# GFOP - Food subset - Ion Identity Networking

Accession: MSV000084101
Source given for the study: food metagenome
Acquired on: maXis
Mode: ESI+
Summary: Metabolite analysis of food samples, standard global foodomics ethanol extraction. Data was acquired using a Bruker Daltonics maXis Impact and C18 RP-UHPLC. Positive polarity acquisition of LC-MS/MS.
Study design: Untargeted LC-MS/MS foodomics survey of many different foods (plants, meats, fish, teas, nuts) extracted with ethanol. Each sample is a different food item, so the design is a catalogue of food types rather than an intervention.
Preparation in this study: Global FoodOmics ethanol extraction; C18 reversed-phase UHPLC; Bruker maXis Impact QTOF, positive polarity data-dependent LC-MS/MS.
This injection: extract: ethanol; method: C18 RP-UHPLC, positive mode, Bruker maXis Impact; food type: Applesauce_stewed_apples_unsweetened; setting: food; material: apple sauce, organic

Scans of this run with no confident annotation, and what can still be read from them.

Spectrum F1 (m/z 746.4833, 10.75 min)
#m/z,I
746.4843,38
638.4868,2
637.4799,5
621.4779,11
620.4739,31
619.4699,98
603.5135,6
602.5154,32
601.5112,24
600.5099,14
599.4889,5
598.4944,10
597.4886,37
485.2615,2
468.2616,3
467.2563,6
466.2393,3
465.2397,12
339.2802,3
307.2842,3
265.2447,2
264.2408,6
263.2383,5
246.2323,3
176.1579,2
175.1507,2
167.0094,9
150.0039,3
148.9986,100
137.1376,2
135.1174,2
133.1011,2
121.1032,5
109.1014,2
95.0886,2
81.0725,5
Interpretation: Tentative composition C41H71NaO8P+. What was isolated is the M+1 isotope of that ion.

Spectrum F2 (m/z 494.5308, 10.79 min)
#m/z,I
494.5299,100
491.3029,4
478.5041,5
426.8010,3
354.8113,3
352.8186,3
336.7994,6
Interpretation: Likely inorganic or metal-containing ion.

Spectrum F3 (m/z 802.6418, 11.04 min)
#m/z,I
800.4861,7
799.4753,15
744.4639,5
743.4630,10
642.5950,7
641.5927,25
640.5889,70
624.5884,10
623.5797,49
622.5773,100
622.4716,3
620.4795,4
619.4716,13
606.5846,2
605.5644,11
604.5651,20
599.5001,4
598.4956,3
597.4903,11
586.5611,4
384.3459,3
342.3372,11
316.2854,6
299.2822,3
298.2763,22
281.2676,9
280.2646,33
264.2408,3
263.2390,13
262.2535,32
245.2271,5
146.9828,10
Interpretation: Ion formula C45H88NO10+; adduct and structure open.

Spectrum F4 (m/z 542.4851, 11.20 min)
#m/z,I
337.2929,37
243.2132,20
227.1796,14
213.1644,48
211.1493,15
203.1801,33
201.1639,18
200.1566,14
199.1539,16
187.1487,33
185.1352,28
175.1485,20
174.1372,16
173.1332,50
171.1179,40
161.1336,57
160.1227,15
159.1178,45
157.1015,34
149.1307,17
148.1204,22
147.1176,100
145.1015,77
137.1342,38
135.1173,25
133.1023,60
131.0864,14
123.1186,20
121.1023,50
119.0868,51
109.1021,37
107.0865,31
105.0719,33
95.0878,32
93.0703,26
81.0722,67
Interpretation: Low-mass fragments fit 173.1332 C13H17+, 171.1179 C13H15+, 161.1336 C12H17+, 159.1178 C12H15+, 147.1176 C11H15+, 145.1015 C11H13+, 135.1173 C10H15+, 133.1023 C10H13+, 131.0864 C10H11+, 121.1023 C9H13+, 119.0868 C9H11+, 109.1021 C8H13+, 107.0865 C8H11+, 93.0703 C7H9+.

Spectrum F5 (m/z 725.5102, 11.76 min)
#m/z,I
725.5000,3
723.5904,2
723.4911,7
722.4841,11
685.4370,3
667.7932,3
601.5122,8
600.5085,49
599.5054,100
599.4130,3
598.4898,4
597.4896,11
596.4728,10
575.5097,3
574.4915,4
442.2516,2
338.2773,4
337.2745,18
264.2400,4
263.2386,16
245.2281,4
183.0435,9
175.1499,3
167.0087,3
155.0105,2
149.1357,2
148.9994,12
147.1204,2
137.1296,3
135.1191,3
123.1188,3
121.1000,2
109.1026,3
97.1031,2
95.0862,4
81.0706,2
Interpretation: Ion C41H74O8P+, likely [M+H]+ of C41H73O8P; structure open.
Chance of each structure for C41H73O8P [M+H]+: CCCCCC=CCC=CCCCCCCCC(=O)OCC(COP(=O)(O)OCC)OC(=O)CCCCCCCC=CCC=CCCCCC 0.30; CCC=CCC=CCC=CCCCCCCCCCC(=O)OC(COC(=O)CCCCCCCC=CCCCCCC)COP(=O)(O)OCC 0.09; something else 0.61
Annotated peaks: 599.5054 C39H67O4+; 263.2386 C18H31O+; 183.0435 C5H12O5P+; 95.0862 C7H11+

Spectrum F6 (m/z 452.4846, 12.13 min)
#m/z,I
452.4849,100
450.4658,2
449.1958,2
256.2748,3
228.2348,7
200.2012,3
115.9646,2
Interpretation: Ion formula C30H62NO+; adduct and structure open. This scan alone may not settle the call.

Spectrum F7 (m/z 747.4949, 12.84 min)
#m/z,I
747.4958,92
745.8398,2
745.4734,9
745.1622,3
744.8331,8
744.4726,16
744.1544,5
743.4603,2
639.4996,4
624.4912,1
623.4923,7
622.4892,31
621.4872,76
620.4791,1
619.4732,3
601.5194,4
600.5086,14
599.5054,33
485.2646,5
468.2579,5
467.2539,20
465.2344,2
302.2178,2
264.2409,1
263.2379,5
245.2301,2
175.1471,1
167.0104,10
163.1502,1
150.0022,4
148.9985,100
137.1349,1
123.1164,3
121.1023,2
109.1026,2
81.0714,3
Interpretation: [M+Na]+ of C41H73O8P; a weak lead is CCCCCC=CCC=CCCCCCCCC(=O)OCC(COP(=O)(O)OCC)OC(=O)CCCCCCCC=CCC=CCCCCC or something close to it.
Chance of each structure for C41H73O8P [M+Na]+: CCCCCC=CCC=CCCCCCCCC(=O)OCC(COP(=O)(O)OCC)OC(=O)CCCCCCCC=CCC=CCCCCC 0.52; CCCC=CCC=CCCCCCCCC(=O)OCC(COP(=O)(O)OCC)OC(=O)CCCCCCCCCC=CCC=CCCCCC 0.07; CCCCC=CCC=CCCCCCCCC(=O)OCC(COP(=O)(O)OCC)OC(=O)CCCCCCCC=CCC=CCCCCCC 0.03; something else 0.38
Annotated peaks: 747.4958 C41H73NaO8P+ precursor; 263.2379 C18H31O+; 148.9985 C2H7NaO4P+

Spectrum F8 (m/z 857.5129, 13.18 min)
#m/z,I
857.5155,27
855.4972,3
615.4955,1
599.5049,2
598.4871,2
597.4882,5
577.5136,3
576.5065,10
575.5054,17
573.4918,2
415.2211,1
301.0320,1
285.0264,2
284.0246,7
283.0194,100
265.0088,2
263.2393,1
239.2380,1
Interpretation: Ion formula C43H79NaO13P+; adduct and structure open.

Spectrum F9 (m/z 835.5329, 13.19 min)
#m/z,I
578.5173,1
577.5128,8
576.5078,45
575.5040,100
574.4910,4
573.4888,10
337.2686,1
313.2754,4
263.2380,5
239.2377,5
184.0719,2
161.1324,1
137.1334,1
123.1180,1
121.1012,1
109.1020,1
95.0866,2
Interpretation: Ion formula C43H80O13P+; adduct and structure open.
